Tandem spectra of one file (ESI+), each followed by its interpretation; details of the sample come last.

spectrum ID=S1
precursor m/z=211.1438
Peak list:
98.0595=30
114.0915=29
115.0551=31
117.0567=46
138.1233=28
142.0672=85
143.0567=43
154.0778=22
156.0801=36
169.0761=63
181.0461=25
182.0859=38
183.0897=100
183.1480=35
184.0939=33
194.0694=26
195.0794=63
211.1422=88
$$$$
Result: Tentative composition C11H19N2O2+. A better scan would help confirm this. It comes off at 412 s.

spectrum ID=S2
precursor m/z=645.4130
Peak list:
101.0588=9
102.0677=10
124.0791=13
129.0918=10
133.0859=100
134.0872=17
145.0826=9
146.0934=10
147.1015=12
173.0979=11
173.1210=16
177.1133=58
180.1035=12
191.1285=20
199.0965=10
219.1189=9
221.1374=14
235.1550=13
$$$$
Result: By mass alone: 147.1015 C7H15O3+, 133.0859 C6H13O3+. It comes off at 414 s.

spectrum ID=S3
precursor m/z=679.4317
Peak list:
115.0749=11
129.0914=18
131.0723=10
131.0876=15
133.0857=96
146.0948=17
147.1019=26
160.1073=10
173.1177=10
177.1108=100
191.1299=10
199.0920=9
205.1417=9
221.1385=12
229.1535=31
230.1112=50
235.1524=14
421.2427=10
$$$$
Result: By mass alone: 173.1177 C9H17O3+, 147.1019 C7H15O3+, 133.0857 C6H13O3+, 129.0914 C7H13O2+, 115.0749 C6H11O2+. It comes off at 421 s.

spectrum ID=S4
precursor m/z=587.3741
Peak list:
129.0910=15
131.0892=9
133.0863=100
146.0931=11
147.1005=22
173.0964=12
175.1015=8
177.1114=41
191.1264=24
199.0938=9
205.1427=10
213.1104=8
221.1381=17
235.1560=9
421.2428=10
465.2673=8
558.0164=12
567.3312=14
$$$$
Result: By mass alone: 133.0863 C6H13O3+, 129.0910 C7H13O2+. It comes off at 417 s.

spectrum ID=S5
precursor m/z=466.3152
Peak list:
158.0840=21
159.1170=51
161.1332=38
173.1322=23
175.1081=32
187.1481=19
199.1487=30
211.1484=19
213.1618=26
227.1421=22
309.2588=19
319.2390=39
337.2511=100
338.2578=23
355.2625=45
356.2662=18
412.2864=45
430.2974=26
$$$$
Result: Ion formula C26H44NO6+; adduct and structure open. It comes off at 424 s.

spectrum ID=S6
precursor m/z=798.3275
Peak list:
133.0851=4 <C6H13O3+>
177.1134=3 <C9H13N4+>
362.1328=3
372.1537=5
397.1807=3
433.1733=4 <C23H26N2NaO5+>
441.1737=3
459.1855=58
460.1848=14
461.1855=3
528.2046=6
556.2040=4
574.2118=14
575.2090=6
711.2924=4
780.3254=3
781.3244=2
798.3281=100 <C35H49N7NaO13+ (precursor)>
$$$$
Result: Ion C35H49N7NaO13+, likely [M+Na]+ of C35H49N7O13; structure open. This ion alone may not settle the call. Confidence 0.82. It comes off at 426 s.

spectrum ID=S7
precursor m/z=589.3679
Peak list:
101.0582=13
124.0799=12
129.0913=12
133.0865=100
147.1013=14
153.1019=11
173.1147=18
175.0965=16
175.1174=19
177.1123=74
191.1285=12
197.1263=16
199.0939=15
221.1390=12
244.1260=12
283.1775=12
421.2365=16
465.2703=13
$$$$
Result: By mass alone: 153.1019 C8H13N2O+, 147.1013 C7H15O3+, 129.0913 C7H13O2+. It comes off at 408 s.

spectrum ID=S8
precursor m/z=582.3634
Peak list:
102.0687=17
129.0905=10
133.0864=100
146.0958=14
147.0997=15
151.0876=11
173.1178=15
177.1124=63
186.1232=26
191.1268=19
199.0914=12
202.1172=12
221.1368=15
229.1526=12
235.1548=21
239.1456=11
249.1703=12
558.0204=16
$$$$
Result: By mass alone: 133.0864 C6H13O3+, 129.0905 C7H13O2+. It comes off at 410 s.

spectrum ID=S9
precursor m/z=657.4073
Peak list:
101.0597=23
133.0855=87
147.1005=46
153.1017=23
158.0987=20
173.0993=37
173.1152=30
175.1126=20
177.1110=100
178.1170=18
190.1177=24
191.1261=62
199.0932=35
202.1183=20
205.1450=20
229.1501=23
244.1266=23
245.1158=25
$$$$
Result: By mass alone: 133.0855 C6H13O3+, 101.0597 C5H9O2+. It comes off at 424 s.

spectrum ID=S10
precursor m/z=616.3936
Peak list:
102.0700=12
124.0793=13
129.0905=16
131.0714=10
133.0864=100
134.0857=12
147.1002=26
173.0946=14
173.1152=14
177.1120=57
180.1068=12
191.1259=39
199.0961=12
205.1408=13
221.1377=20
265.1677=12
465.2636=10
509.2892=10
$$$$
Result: By mass alone: 133.0864 C6H13O3+. It comes off at 415 s.

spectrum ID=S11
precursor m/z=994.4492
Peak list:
233.1272=29 <C11H15N5O+•>
261.1219=90 <C12H15N5O2+•>
261.1595=8 <C15H21N2O2+>
262.1245=10
279.1292=12 <C9H19N4O6+>
359.1202=23
376.1858=100 <C19H26N3O5+>
377.1880=21
461.1630=8 <C16H25N6O10+>
489.2691=14 <C24H41O10+>
506.1865=25
507.1848=11
574.2484=9
591.2794=23
619.2684=69
620.2687=20
879.3826=16
994.4483=14 <C47H64N9O15+ (precursor)>
$$$$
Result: Tentative composition C47H64N9O15+. Confidence 0.61. It comes off at 406 s.

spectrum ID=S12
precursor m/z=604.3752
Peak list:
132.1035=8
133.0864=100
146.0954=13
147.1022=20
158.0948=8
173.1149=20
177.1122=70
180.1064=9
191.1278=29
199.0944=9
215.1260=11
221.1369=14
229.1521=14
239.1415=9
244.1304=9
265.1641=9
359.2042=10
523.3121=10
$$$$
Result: By mass alone: 133.0864 C6H13O3+. It comes off at 408 s.

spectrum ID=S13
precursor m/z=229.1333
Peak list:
120.0792=3
130.0638=4
132.0781=4
136.0648=5
137.0685=6
144.0854=3
148.0879=5
159.0926=23 <C10H11N2+>
160.0932=4
168.0786=4
173.1059=3
185.1070=11 <C12H13N2+>
186.1173=8
199.0907=4
213.1023=18 <C13H13N2O+>
214.1098=100 <C13H14N2O+•>
215.1130=22
229.1331=56 <C14H17N2O+ (precursor)>
$$$$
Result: Ion C14H17N2O+, likely [M+H]+ of C14H16N2O; structure open. This spectrum alone may not be enough to confirm it. Confidence 0.70. It comes off at 409 s.
Structure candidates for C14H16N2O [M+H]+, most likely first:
  Aureusimine B, CC(C)c1ncc(Cc2ccccc2)[nH]c1=O (0.50)
  something else (0.50)

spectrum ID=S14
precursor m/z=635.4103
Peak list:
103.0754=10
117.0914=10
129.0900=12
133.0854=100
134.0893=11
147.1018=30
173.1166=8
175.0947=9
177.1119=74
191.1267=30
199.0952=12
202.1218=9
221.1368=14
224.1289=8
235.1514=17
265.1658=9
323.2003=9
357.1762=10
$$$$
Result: By mass alone: 147.1018 C7H15O3+, 133.0854 C6H13O3+, 117.0914 C6H13O2+, 103.0754 C5H11O2+. It comes off at 423 s.

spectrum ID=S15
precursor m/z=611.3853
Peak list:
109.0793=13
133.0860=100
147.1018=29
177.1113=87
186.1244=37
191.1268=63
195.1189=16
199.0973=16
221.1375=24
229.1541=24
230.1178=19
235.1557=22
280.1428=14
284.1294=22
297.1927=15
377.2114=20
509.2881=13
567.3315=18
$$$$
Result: By mass alone: 147.1018 C7H15O3+, 133.0860 C6H13O3+. It comes off at 406 s.

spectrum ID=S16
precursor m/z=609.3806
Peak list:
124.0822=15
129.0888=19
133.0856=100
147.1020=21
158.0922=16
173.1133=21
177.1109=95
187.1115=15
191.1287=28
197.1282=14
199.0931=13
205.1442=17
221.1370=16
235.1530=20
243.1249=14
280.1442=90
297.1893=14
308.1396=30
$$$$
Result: By mass alone: 158.0922 C6H12N3O2+, 147.1020 C7H15O3+, 133.0856 C6H13O3+. It comes off at 417 s.

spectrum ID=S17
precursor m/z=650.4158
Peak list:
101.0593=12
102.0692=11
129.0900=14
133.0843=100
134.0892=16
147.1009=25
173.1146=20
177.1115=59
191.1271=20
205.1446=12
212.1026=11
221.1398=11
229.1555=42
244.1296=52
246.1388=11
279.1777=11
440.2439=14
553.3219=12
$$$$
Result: By mass alone: 101.0593 C5H9O2+. It comes off at 423 s.

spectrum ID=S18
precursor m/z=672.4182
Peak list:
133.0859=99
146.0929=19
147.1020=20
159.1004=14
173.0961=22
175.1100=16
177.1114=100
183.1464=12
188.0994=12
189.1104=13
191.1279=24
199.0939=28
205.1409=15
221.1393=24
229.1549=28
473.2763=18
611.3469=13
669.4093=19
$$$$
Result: By mass alone: 147.1020 C7H15O3+, 146.0929 C5H12N3O2+, 133.0859 C6H13O3+. It comes off at 423 s.

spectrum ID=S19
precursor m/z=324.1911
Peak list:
137.0719=9 <C7H9N2O+>
138.0750=6
150.0784=13 <C8H10N2O+•>
151.0853=5
151.1217=21
152.0945=4
166.1124=5
167.1171=7 <C9H15N2O+>
169.1381=5
178.0732=14 <C9H10N2O2+•>
179.1180=100 <C10H15N2O+>
180.1214=13
207.1107=44
208.1172=10
244.1281=7
278.1837=7
295.1497=4
324.1935=24 <C16H26N3O4+ (precursor)>
$$$$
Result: Ion C16H26N3O4+, likely [M+H]+ of C16H25N3O4; structure open. A better scan would help confirm this. Confidence 0.83. It comes off at 416 s.

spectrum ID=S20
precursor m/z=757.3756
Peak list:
129.1010=5
133.0860=7
176.0390=11
177.1101=4
199.1090=20
217.1333=4
227.1028=62 <C10H15N2O4+>
229.1195=12 <C11H13N6+>
230.1164=5
244.1299=4
245.1274=4
247.1294=9
267.1330=45
268.1361=6
326.1701=7 <C15H24N3O5+>
344.1819=100 <C15H26N3O6+>
345.1868=17
414.2023=8 <C22H28N3O5+>
$$$$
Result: Tentative composition C37H53N6O11+. Confidence 0.78. It comes off at 413 s.

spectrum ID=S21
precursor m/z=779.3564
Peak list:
133.0875=21
177.1124=21
200.1265=33
201.1288=9
215.1335=7
227.1052=10
229.1581=29 <C16H21O+>
230.1127=9
244.1282=98
245.1283=18 <C14H17N2O2+>
313.2133=12
341.2080=22
342.2085=7
440.2464=18
551.2358=13
680.2863=51
681.2914=27
779.3544=100 <C37H52N6NaO11+ (precursor)>
$$$$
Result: Tentative composition C37H52N6NaO11+. This ion alone may not settle the call. Confidence 0.66. It comes off at 413 s.

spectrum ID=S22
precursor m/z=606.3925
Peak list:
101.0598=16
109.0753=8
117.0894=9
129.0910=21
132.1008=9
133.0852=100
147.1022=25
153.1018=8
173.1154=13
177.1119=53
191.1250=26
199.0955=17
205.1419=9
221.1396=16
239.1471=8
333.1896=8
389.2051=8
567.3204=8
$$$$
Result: By mass alone: 153.1018 C8H13N2O+, 129.0910 C7H13O2+, 101.0598 C5H9O2+. It comes off at 425 s.

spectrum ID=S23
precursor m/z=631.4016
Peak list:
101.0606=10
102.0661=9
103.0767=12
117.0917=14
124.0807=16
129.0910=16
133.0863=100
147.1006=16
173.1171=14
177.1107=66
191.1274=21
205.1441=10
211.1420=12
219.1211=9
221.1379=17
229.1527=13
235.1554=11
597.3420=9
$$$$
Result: By mass alone: 173.1171 C9H17O3+, 133.0863 C6H13O3+, 129.0910 C7H13O2+, 102.0661 C3H8N3O+. It comes off at 415 s.

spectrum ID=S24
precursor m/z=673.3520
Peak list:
133.0865=6
147.1022=2 <C7H15O3+>
177.1110=4
191.1286=2
244.1293=2 <C10H18N3O4+>
266.1103=3
334.1765=2 <C17H24N3O4+>
402.2366=6 <C20H33N3NaO4+>
403.2385=2
448.2434=3 <C23H34N3O6+>
462.2314=8 <C20H33N5NaO6+>
545.2936=24
546.2974=6
628.3322=15 <C30H47N5NaO8+>
629.3360=5
656.3265=6 <C31H47N5NaO9+>
657.3328=3
673.3522=100 <C31H50N6NaO9+ (precursor)>
$$$$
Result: Ion C31H50N6NaO9+, likely [M+Na]+ of C31H50N6O9; structure open. Confidence 0.76. It comes off at 414 s.

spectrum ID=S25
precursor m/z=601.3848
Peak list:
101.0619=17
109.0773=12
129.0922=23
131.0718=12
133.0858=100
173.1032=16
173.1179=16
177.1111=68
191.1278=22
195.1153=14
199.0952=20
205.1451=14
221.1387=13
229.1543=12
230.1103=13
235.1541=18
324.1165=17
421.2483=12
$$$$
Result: By mass alone: 173.1032 C6H13N4O2+, 133.0858 C6H13O3+. It comes off at 417 s.

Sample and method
Source: Staphylococcus aureus
MS platform: maXis
Preparation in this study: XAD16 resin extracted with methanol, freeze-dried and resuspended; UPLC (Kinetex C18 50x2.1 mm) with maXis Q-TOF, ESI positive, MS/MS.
Setting: anaerobic
Strain: JE2
Material: culture XAD16 extract
Extract: methanol-water (4:1)
Medium: BHI with XAD16
Method: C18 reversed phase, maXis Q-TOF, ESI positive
Treatment: monoculture
Title: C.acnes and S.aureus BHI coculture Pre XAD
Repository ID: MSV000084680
